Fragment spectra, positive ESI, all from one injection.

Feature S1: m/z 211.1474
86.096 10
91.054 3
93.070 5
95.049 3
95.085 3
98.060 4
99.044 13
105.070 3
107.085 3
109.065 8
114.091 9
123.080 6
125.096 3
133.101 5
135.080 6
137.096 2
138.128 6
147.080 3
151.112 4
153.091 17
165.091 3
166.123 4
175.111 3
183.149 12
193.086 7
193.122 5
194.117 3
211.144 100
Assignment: Neutral losses: C6H6 to 133.101. By mass alone: 133.101 C10H13+, 107.085 C8H11+, 105.070 C8H9+, 95.085 C7H11+, 93.070 C7H9+, 91.054 C7H7+. Often a marker: 91.054 (benzyl or tropylium); isomers are possible. Formula: undetermined. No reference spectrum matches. Retention 152 s.

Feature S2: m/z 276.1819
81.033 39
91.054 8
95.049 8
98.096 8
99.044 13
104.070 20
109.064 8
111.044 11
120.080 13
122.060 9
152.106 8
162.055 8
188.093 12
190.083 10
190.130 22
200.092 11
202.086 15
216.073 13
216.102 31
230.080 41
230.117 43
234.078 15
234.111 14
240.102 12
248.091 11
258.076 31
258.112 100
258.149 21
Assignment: By mass alone: 104.070 C4H10NO2+, 99.044 C5H7O2+, 98.096 C6H12N+. Formula: undetermined. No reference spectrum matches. Retention 153 s.

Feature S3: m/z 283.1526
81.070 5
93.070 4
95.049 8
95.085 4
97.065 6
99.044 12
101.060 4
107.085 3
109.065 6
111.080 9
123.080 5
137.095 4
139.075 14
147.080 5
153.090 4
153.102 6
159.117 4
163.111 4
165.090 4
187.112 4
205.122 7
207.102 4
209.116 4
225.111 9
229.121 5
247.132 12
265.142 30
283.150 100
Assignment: Neutral losses: H2O to 265.142, 2 H2O to 247.132, 3 H2O to 229.121, C6H10O4 to 137.095. By mass alone: 163.111 C11H15O+, 159.117 C12H15+, 123.080 C8H11O+, 111.080 C7H11O+, 109.065 C7H9O+, 107.085 C8H11+, 101.060 C5H9O2+, 99.044 C5H7O2+, 97.065 C6H9O+, 95.085 C7H11+, 95.049 C6H7O+, 93.070 C7H9+, 81.070 C6H9+. Formula: undetermined. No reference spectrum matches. Retention 156 s.

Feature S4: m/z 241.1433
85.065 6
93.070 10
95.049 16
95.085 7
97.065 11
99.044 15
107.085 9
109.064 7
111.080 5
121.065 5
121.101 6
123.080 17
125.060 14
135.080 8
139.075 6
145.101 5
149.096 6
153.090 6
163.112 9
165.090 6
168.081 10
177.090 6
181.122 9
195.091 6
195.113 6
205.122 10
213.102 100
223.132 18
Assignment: Composition C13H21O4+; not identified further. Retention 161 s.

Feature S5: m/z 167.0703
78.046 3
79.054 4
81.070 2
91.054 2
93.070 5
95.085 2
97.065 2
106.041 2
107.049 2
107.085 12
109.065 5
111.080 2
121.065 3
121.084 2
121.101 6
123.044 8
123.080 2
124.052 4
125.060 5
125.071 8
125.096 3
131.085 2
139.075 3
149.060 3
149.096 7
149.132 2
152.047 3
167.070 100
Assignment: C9H11O3+; most likely C9H10O3 as [M+H]+. No structure assigned. Confidence 0.80. Retention 165 s.
Fragment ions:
- 78.046: C6H6+•
- 79.054: C6H7+
- 81.070: C6H9+
- 91.054: C7H7+
- 93.070: C7H9+
- 95.085: C7H11+
- 97.065: C6H9O+
- 106.041: C7H6O+•
- 107.049: C7H7O+
- 109.065: C7H9O+
- 111.080: C7H11O+
- 121.065: C8H9O+
- 123.044: C7H7O2+
- 123.080: C8H11O+
- 124.052: C7H8O2+•
- 125.060: C7H9O2+
- 139.075: C8H11O2+
- 149.060: C9H9O2+
- 152.047: C8H8O3+•
- 167.070: C9H11O3+ precursor

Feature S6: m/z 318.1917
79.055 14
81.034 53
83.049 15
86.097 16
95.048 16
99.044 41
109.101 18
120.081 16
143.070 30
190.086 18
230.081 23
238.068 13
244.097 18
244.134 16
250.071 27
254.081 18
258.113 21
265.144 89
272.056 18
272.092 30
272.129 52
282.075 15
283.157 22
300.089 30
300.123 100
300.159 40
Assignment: Tentative composition C15H28NO6+. A better scan would help confirm this. Retention 169 s.

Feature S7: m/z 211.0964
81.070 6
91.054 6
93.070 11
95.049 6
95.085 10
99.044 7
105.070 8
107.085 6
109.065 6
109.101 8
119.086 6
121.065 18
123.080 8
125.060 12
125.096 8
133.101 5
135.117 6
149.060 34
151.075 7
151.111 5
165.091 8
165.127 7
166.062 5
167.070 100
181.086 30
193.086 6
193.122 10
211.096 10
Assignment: Composition C11H15O4+; not identified further. A better scan would help confirm this. Confidence 0.98. Retention 173 s.
Fragment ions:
- 81.070: C6H9+
- 91.054: C7H7+
- 93.070: C7H9+
- 95.049: C6H7O+
- 95.085: C7H11+
- 99.044: C5H7O2+
- 105.070: C8H9+
- 107.085: C8H11+
- 109.065: C7H9O+
- 109.101: C8H13+
- 119.086: C9H11+
- 121.065: C8H9O+
- 123.080: C8H11O+
- 125.060: C7H9O2+
- 133.101: C10H13+
- 149.060: C9H9O2+
- 151.075: C9H11O2+
- 165.091: C10H13O2+
- 167.070: C9H11O3+
- 181.086: C10H13O3+
- 193.086: C11H13O3+
- 211.096: C11H15O4+ precursor

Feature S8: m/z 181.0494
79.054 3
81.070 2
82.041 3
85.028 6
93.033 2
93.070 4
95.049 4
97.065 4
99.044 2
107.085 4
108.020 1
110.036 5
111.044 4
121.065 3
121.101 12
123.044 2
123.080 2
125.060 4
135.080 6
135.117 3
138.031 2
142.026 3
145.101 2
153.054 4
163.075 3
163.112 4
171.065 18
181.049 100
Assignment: Composition C9H9O4+; not identified further. Confidence 1.00. Retention 179 s.
Fragment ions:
- 79.054: C6H7+
- 81.070: C6H9+
- 85.028: C4H5O2+
- 93.033: C6H5O+
- 93.070: C7H9+
- 95.049: C6H7O+
- 97.065: C6H9O+
- 99.044: C5H7O2+
- 110.036: C6H6O2+•
- 111.044: C6H7O2+
- 123.044: C7H7O2+
- 125.060: C7H9O2+
- 138.031: C7H6O3+•
- 142.026: C6H6O4+•
- 153.054: C8H9O3+
- 181.049: C9H9O4+ precursor

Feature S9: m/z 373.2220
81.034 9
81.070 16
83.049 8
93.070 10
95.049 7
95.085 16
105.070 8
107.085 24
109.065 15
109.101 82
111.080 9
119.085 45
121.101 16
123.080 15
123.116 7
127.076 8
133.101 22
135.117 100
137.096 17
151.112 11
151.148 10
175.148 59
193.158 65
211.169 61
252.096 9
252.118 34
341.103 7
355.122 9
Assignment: C19H33O7+; most likely C19H32O7 as [M+H]+. No structure assigned. Likely class: Fatty Acyls. Confidence 0.95. Retention 187 s.
Ranked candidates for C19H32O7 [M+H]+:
- CC1=CC(=O)CC(C)(C)C1CCC(C)OC1OC(CO)C(O)C(O)C1O, p=12%
- not listed, p=88%
Fragment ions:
- 81.034: C5H5O+
- 81.070: C6H9+
- 83.049: C5H7O+
- 93.070: C7H9+
- 95.049: C6H7O+
- 95.085: C7H11+
- 105.070: C8H9+
- 107.085: C8H11+
- 109.065: C7H9O+
- 109.101: C8H13+
- 111.080: C7H11O+
- 119.085: C9H11+
- 121.101: C9H13+
- 123.080: C8H11O+
- 123.116: C9H15+
- 127.076: C7H11O2+
- 133.101: C10H13+
- 135.117: C10H15+
- 137.096: C9H13O+
- 151.112: C10H15O+
- 151.148: C11H19+
- 175.148: C13H19+
- 193.158: C13H21O+
- 211.169: C13H23O2+

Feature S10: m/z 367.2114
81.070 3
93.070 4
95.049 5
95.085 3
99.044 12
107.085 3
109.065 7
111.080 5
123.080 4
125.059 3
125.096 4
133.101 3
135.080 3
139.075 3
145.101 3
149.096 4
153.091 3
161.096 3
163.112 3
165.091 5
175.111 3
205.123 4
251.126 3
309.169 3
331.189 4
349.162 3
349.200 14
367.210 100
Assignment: Tentative composition C18H32NaO6+. Confidence 0.77. Retention 190 s.
Fragment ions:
- 81.070: C6H9+
- 93.070: C7H9+
- 95.049: C6H7O+
- 95.085: C7H11+
- 99.044: C5H7O2+
- 107.085: C8H11+
- 109.065: C7H9O+
- 111.080: C7H11O+
- 123.080: C8H11O+
- 125.059: C7H9O2+
- 133.101: C10H13+
- 139.075: C8H11O2+
- 145.101: C11H13+
- 149.096: C10H13O+
- 153.091: C9H13O2+
- 161.096: C11H13O+
- 163.112: C11H15O+
- 165.091: C10H13O2+
- 175.111: C12H15O+
- 251.126: C12H20NaO4+
- 367.210: C18H32NaO6+ precursor

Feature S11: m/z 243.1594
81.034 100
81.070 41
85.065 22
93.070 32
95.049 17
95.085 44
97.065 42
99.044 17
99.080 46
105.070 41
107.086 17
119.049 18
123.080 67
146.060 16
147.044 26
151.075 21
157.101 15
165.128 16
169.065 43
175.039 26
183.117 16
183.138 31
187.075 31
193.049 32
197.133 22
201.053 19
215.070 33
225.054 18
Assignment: Tentative composition C13H23O4+. Confidence 0.63. Retention 191 s.
Fragment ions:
- 81.034: C5H5O+
- 81.070: C6H9+
- 85.065: C5H9O+
- 93.070: C7H9+
- 95.049: C6H7O+
- 95.085: C7H11+
- 97.065: C6H9O+
- 99.044: C5H7O2+
- 99.080: C6H11O+
- 105.070: C8H9+
- 107.086: C8H11+
- 119.049: C8H7O+
- 123.080: C8H11O+
- 157.101: C12H13+
- 165.128: C11H17O+
- 183.138: C11H19O2+

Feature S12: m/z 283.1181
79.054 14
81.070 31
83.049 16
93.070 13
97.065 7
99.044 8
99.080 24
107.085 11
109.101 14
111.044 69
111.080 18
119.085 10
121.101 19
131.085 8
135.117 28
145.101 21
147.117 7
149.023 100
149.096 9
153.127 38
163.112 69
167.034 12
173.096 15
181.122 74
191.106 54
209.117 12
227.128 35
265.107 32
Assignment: C14H19O6+; most likely C14H18O6 as [M+H]+. No structure assigned. Confidence 0.81. Retention 193 s.
Fragment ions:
- 79.054: C6H7+
- 81.070: C6H9+
- 83.049: C5H7O+
- 93.070: C7H9+
- 97.065: C6H9O+
- 99.044: C5H7O2+
- 99.080: C6H11O+
- 107.085: C8H11+
- 109.101: C8H13+
- 111.044: C6H7O2+
- 111.080: C7H11O+
- 119.085: C9H11+
- 121.101: C9H13+
- 131.085: C10H11+
- 135.117: C10H15+
- 145.101: C11H13+
- 147.117: C11H15+
- 149.023: C8H5O3+
- 149.096: C10H13O+
- 153.127: C10H17O+
- 163.112: C11H15O+
- 167.034: C8H7O4+
- 173.096: C12H13O+
- 181.122: C11H17O2+
- 191.106: C12H15O2+
- 209.117: C12H17O3+
- 227.128: C12H19O4+
- 265.107: C14H17O5+

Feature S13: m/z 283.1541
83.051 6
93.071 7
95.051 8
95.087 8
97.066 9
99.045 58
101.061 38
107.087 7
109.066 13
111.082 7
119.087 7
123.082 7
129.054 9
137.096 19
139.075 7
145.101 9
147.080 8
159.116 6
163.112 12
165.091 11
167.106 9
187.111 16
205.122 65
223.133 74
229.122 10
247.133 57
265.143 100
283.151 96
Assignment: Neutral losses: H2O to 265.143, 2 H2O to 247.133, C2H4O2 to 223.133, C6H10O4 to 137.096. Tentative formulas, best first: C15H23O5+ 0.88. The first would be C15H22O5 as [M+H]+. Assuming C15H23O5+: main product ions: 265.143 C15H21O4+, 247.133 C15H19O3+, 229.122 C15H17O2+, 223.133 C13H19O3+, 205.122 C13H17O2+, 187.111 C13H15O+, 167.106 C10H15O2+, 165.091 C10H13O2+, 163.112 C11H15O+, 159.116 C12H15+, 147.080 C10H11O+, 145.101 C11H13+, 139.075 C8H11O2+, 137.096 C9H13O+, 129.054 C6H9O3+. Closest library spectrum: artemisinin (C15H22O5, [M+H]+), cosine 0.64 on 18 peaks; too weak to name it. Retention 201 s.

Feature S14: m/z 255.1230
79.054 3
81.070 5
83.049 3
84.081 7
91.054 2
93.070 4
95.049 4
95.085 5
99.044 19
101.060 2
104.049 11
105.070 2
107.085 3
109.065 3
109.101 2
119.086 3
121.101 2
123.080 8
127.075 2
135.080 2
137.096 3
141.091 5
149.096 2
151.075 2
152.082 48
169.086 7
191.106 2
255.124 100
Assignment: Neutral losses: C5H8O4 to 123.080. By mass alone: 152.082 C7H10N3O+, 141.091 C8H13O2+, 137.096 C9H13O+, 123.080 C8H11O+, 119.086 C9H11+, 109.101 C8H13+, 109.065 C7H9O+, 107.085 C8H11+, 104.049 C7H6N+, 99.044 C5H7O2+, 95.085 C7H11+, 95.049 C6H7O+, 93.070 C7H9+, 84.081 C5H10N+, 83.049 C5H7O+, 81.070 C6H9+, 79.054 C6H7+. Formula: undetermined. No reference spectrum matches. Retention 203 s.

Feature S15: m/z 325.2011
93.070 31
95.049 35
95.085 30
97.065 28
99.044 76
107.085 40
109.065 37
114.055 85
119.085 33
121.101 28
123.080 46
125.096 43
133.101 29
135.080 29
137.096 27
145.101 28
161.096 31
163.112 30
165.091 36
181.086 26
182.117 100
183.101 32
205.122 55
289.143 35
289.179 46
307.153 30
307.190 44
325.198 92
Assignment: Neutral losses: H2O to 307.190, 2 H2O to 289.179. By mass alone: 163.112 C11H15O+, 145.101 C11H13+, 137.096 C9H13O+, 133.101 C10H13+, 123.080 C8H11O+, 121.101 C9H13+, 119.085 C9H11+, 114.055 C5H8NO2+, 109.065 C7H9O+, 107.085 C8H11+, 99.044 C5H7O2+, 97.065 C6H9O+, 95.085 C7H11+, 95.049 C6H7O+, 93.070 C7H9+. Formula: undetermined. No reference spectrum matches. Retention 211 s.

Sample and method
Study organism: Homo sapiens
Acquired on: Q Exactive
Run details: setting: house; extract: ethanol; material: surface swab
Study: Homechem LCMS data
Keywords: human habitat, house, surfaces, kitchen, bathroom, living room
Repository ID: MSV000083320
